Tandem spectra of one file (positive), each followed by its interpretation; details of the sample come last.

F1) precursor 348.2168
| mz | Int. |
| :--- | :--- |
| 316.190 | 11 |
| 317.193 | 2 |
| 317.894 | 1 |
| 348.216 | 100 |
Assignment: Tentative composition C20H30NO4+. RT 4.2 min.
Fragment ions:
  316.190 C19H26NO3+ loss of CH4O
  348.216 C20H30NO4+ precursor

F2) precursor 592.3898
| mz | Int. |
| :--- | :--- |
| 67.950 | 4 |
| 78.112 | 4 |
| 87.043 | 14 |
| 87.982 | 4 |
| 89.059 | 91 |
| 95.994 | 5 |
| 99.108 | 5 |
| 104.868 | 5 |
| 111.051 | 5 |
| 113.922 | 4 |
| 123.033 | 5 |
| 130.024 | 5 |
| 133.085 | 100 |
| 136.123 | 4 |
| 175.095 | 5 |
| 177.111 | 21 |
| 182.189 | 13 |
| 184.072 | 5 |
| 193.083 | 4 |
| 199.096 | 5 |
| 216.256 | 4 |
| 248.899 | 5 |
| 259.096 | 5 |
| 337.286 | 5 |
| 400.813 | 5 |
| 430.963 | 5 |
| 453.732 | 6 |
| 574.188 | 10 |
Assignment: Likely formula C26H54O13 ([M+NH4]+, ion C26H58NO13+). Class: Organooxygen compounds. RT 4.0 min.
Fragment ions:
  87.043 C4H7O2+
  89.059 C4H9O2+
  133.085 C6H13O3+
  177.111 C8H17O4+
  182.189 C12H24N+
  199.096 C10H15O4+
  259.096 C15H15O4+
Ranked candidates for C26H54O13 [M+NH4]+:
  CCOCCOCCOCCOCCOCCOCCOCCOCCOCCOCCOCCOCCO: 0.16
  OCCOCCOCCOCCOCCOCCCCOCCOCCOCCOCCOCCOCCO: 0.09
  none of these: 0.75

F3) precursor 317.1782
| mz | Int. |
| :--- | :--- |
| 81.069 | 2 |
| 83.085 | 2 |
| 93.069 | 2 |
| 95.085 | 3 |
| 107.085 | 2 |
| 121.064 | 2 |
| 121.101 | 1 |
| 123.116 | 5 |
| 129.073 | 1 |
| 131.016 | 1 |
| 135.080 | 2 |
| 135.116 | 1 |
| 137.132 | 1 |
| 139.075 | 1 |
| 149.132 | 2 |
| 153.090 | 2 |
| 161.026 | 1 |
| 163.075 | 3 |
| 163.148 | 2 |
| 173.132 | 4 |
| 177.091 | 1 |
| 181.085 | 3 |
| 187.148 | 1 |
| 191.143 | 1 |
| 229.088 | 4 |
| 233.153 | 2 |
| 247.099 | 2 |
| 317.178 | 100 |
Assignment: Tentative composition C16H29O4S+. This ion alone may not settle the call. RT 3.8 min.
Fragment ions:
  81.069 C6H9+
  83.085 C6H11+
  93.069 C7H9+
  95.085 C7H11+
  107.085 C8H11+
  121.064 C8H9O+
  121.101 C9H13+
  123.116 C9H15+
  129.073 C7H13S+
  131.016 C5H7O2S+
  135.080 C9H11O+
  135.116 C10H15+
  137.132 C10H17+
  139.075 C8H11O2+
  149.132 C11H17+
  153.090 C9H13O2+
  161.026 C6H9O3S+
  163.075 C10H11O2+
  163.148 C12H19+
  173.132 C13H17+
  181.085 C10H13O3+
  187.148 C14H19+
  191.143 C13H19O+
  229.088 C11H17O3S+ loss of C5H12O
  233.153 C15H21O2+ loss of CH8O2S
  247.099 C11H19O4S+ loss of C5H10
  317.178 C16H29O4S+ precursor

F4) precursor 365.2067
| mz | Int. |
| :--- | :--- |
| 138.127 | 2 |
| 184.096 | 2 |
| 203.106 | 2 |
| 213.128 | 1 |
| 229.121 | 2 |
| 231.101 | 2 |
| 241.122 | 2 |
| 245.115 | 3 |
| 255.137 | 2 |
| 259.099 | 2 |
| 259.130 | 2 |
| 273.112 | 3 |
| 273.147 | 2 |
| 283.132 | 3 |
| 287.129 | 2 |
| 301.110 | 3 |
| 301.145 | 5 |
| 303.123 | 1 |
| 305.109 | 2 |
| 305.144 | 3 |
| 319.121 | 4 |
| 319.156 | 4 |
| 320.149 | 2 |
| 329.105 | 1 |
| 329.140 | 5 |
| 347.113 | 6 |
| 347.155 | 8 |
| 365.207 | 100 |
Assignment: Tentative composition C19H29N2O5+. This ion alone may not settle the call. RT 4.1 min.

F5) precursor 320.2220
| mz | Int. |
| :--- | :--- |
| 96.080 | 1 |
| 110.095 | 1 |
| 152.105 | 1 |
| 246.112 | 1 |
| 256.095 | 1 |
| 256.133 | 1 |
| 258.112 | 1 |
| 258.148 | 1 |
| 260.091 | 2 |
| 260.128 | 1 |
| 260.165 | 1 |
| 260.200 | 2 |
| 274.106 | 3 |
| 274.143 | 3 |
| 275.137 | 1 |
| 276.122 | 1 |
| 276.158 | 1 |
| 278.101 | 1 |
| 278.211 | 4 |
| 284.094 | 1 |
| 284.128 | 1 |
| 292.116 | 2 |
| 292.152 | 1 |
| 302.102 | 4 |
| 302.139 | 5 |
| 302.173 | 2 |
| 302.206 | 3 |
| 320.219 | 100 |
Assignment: Likely formula C19H29NO3 ([M+H]+, ion C19H30NO3+). RT 3.9 min.

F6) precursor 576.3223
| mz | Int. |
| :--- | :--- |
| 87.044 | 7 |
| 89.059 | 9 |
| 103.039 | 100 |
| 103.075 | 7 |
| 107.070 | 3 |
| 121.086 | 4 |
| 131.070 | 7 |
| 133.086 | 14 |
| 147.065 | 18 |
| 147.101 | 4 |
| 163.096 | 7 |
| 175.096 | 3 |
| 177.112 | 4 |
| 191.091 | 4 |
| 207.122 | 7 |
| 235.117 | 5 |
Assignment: [M+NH4]+ of C24H46O14; a weak lead is COC(=O)CCOCCOCCOCCOCCOCCOCCOCCOCCOCCOCC(=O)O or something close to it. RT 4.0 min.
Fragment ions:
  87.044 C4H7O2+
  89.059 C4H9O2+
  103.039 C4H7O3+
  103.075 C5H11O2+
  131.070 C6H11O3+
  133.086 C6H13O3+
  147.065 C6H11O4+
  147.101 C7H15O3+
  163.096 C7H15O4+
  177.112 C8H17O4+
  191.091 C8H15O5+
  207.122 C9H19O5+
  235.117 C10H19O6+
Ranked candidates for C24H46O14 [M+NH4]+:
  COC(=O)CCOCCOCCOCCOCCOCCOCCOCCOCCOCCOCC(=O)O: 0.27
  O=CCOCCOCCOCCOCCOCCOCCOCCOCCOCCOCCOCC(=O)O: 0.14
  CC(=O)OCCOCCOCCOCCOCCOCCOCCOCCOCCOCCOCC(=O)O: 0.14
  COC(=O)COCCOCCOCCOCCOCCOCCOCCOCCOCCOCC(=O)OC: 0.04
  none of these: 0.41

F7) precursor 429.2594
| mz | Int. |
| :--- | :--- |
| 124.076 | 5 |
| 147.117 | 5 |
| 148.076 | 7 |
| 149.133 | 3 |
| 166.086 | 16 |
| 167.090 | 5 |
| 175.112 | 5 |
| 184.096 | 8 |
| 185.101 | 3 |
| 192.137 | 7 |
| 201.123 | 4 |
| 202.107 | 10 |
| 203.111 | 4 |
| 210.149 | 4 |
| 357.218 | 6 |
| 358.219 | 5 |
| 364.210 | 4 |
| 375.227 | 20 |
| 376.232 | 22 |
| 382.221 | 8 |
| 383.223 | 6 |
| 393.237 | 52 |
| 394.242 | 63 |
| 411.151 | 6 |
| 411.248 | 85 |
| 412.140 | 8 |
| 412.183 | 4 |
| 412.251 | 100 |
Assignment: Likely formula C21H36N2O7 ([M+H]+, ion C21H37N2O7+). RT 3.6 min.
Fragment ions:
  124.076 C7H10NO+
  147.117 C11H15+
  148.076 C9H10NO+
  166.086 C9H12NO2+
  175.112 C12H15O+
  184.096 C9H14NO3+
  192.137 C12H18NO+
  202.107 C9H16NO4+
  364.210 C20H30NO5+ loss of CH7NO2
  375.227 C21H31N2O4+ loss of 3 H2O
  376.232 C18H34NO7+ loss of C3H3N
  382.221 C20H32NO6+ loss of CH5NO
  393.237 C21H33N2O5+ loss of 2 H2O
  411.248 C21H35N2O6+ loss of H2O

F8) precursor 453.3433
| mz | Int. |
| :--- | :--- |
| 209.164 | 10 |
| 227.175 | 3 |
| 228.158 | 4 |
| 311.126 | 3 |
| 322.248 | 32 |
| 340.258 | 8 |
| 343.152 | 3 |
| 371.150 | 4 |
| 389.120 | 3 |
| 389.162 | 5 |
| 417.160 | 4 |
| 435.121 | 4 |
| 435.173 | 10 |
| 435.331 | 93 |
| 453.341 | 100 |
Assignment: Likely formula C24H44N4O4 ([M+H]+, ion C24H45N4O4+). This scan alone may not settle the call. RT 3.9 min.
Fragment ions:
  209.164 C12H21N2O+
  228.158 C12H22NO3+
  322.248 C18H32N3O2+
  340.258 C18H34N3O3+
  435.331 C24H43N4O3+ loss of H2O
  453.341 C24H45N4O4+ precursor
Ranked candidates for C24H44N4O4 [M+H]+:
  O=C1CCCCCNC(=O)CCCCCNC(=O)CCCCCNC(=O)CCCCCN1: 0.30
  CC1CCCC(=O)NCCCCCC(=O)NCCCCCC(=O)NCCCCCC(=O)N1 (in silico): 0.07
  none of these: 0.63

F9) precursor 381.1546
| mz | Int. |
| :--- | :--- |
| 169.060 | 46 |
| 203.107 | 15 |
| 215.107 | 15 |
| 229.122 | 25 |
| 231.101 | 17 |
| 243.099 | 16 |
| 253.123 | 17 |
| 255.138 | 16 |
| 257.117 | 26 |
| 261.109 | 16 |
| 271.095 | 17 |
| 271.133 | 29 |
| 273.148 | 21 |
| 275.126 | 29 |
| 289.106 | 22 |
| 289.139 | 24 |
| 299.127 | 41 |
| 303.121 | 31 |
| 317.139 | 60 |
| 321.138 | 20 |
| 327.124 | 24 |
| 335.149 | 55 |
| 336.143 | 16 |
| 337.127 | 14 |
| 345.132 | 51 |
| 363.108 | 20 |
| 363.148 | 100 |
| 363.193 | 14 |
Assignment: Losses from the precursor: 2 H2O to 345.132, CH2O2 to 335.149. Low-mass fragments fit 169.060 C7H9N2O3+. RT 4.1 min.

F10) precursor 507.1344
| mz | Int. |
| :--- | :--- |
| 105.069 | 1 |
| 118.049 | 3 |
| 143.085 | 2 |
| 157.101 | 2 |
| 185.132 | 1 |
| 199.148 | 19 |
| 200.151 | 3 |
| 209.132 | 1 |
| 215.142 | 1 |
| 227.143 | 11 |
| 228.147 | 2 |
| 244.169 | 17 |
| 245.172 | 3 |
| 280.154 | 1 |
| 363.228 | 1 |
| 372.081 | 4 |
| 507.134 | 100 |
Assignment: Low-mass fragments fit 157.101 C12H13+, 143.085 C11H11+, 118.049 C4H8NO3+. RT 4.0 min.

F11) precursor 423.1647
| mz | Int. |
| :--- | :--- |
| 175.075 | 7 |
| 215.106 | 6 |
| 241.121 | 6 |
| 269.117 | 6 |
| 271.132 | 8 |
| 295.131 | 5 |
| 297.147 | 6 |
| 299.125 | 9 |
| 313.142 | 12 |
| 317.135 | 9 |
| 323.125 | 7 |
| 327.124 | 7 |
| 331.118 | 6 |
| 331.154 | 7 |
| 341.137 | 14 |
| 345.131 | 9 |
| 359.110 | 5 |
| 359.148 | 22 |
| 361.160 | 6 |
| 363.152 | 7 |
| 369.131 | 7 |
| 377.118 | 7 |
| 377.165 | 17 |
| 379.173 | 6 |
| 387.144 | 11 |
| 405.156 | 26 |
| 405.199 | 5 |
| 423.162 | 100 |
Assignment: Likely formula C21H26O9 ([M+H]+, ion C21H27O9+). RT 4.3 min.
Fragment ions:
  175.075 C11H11O2+
  215.106 C14H15O2+
  241.121 C16H17O2+
  269.117 C17H17O3+
  271.132 C17H19O3+
  295.131 C19H19O3+
  297.147 C19H21O3+
  313.142 C19H21O4+
  331.154 C19H23O5+ loss of C2H4O4
  341.137 C20H21O5+ loss of CH6O4
  345.131 C19H21O6+ loss of C2H6O3
  359.148 C20H23O6+ loss of CH2O2 + H2O
  369.131 C21H21O6+ loss of 3 H2O
  379.173 C20H27O7+ loss of CO2
  423.162 C21H27O9+ precursor

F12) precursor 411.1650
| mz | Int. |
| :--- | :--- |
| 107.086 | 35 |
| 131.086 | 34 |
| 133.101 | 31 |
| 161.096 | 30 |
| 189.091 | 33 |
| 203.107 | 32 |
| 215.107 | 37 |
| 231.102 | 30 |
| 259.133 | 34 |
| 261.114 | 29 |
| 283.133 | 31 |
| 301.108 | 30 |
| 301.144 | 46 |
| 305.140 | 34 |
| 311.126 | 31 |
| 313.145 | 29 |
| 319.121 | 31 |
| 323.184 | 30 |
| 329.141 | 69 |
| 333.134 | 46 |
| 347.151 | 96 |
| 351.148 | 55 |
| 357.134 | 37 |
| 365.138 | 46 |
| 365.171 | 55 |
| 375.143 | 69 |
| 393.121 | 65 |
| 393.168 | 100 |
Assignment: Likely formula C20H26O9 ([M+H]+, ion C20H27O9+). RT 4.1 min.

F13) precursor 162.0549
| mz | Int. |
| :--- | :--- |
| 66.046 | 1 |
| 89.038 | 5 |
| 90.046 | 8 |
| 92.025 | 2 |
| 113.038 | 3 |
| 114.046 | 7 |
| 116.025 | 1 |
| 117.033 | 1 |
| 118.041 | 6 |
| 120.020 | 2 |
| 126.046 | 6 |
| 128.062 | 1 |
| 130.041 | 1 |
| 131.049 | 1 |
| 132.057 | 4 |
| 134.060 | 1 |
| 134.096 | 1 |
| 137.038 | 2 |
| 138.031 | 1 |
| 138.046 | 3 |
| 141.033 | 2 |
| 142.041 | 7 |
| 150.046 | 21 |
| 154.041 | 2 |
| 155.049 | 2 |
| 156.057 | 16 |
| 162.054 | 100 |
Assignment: Composition C9H8NO2+; not identified further. RT 3.9 min.

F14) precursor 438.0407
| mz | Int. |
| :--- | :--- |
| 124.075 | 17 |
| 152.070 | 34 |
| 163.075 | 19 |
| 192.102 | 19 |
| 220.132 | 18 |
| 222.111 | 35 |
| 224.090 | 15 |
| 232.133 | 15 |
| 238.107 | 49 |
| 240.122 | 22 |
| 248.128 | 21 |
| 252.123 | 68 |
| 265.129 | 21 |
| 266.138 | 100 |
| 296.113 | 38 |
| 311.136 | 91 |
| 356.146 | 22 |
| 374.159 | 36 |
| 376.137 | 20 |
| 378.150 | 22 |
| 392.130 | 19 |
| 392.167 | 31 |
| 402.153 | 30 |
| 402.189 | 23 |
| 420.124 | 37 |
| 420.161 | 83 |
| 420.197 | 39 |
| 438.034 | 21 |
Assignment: Low-mass fragments fit 152.070 C8H10NO2+, 124.075 C7H10NO+. RT 3.7 min.

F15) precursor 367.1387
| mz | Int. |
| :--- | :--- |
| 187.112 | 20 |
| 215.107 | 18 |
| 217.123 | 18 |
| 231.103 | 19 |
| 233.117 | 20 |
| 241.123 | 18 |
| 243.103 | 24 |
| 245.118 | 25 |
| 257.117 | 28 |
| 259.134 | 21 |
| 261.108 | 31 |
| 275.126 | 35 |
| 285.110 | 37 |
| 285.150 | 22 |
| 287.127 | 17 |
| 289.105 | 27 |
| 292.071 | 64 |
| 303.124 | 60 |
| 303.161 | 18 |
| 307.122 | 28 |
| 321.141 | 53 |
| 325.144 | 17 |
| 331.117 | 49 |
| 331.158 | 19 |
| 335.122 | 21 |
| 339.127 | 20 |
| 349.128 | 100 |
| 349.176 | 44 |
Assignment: Losses from the precursor: 2 H2O to 331.117. RT 4.1 min.

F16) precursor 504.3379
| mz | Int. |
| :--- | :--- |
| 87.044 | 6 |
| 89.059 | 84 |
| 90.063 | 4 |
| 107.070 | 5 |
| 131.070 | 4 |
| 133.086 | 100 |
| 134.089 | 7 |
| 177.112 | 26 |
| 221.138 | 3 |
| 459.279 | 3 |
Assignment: Tentatively CCOCCOCCOCCOCCOCCOCCOCCOCCOCCOCCO (C22H46O11, [M+NH4]+). Class: Organooxygen compounds. RT 3.7 min.
Fragment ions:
  87.044 C4H7O2+
  89.059 C4H9O2+
  107.070 C4H11O3+
  133.086 C6H13O3+
  177.112 C8H17O4+
Ranked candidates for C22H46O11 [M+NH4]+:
  CCOCCOCCOCCOCCOCCOCCOCCOCCOCCOCCO: 0.64
  OCCOCCOCCOCCOCCCCOCCOCCOCCOCCOCCO: 0.03
  none of these: 0.33

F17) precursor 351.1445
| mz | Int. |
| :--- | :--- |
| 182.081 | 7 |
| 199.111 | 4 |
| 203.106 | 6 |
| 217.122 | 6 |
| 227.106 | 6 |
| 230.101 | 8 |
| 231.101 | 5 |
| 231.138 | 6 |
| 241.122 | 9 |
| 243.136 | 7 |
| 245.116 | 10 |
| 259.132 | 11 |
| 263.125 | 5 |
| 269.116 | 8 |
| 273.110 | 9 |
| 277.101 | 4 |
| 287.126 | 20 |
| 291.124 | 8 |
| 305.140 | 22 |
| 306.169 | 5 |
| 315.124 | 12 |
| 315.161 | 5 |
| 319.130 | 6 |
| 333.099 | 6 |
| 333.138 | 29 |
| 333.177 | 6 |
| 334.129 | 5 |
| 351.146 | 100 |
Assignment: Unknown. RT 4.1 min.

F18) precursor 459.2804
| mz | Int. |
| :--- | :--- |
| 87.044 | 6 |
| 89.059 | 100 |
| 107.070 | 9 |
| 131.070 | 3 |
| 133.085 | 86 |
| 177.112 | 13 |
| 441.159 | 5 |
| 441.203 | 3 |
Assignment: [M+H]+ of C20H42O11, probably decaethylene glycol, OCCOCCOCCOCCOCCOCCOCCOCCOCCOCCO. Class: Organooxygen compounds. RT 3.7 min.
Fragment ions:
  87.044 C4H7O2+
  89.059 C4H9O2+ from *CCOCCO
  107.070 C4H11O3+ from *OCCOCCO
  133.085 C6H13O3+ from *CCOCCOCCO
  177.112 C8H17O4+ from *CCOCCOCCOCCO
Ranked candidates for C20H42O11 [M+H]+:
  decaethylene glycol, OCCOCCOCCOCCOCCOCCOCCOCCOCCOCCO: 0.70
  none of these: 0.30

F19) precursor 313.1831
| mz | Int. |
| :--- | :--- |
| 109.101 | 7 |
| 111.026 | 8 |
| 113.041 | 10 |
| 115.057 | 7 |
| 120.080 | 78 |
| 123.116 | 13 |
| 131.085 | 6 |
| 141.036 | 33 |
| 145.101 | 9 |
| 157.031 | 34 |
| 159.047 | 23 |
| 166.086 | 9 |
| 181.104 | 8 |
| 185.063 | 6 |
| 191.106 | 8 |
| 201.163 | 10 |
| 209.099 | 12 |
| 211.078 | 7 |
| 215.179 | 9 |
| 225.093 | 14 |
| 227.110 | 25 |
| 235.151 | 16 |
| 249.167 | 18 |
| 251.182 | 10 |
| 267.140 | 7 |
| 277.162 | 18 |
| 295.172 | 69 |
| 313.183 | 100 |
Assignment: Losses from the precursor: H2O to 295.172, 2 H2O to 277.162, CH2O2 + H2O to 249.167. Low-mass fragments fit 123.116 C9H15+, 109.101 C8H13+. RT 3.9 min.

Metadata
Source given for the study: environmental samples
Instrument: LTQ Orbitrap Elite
Study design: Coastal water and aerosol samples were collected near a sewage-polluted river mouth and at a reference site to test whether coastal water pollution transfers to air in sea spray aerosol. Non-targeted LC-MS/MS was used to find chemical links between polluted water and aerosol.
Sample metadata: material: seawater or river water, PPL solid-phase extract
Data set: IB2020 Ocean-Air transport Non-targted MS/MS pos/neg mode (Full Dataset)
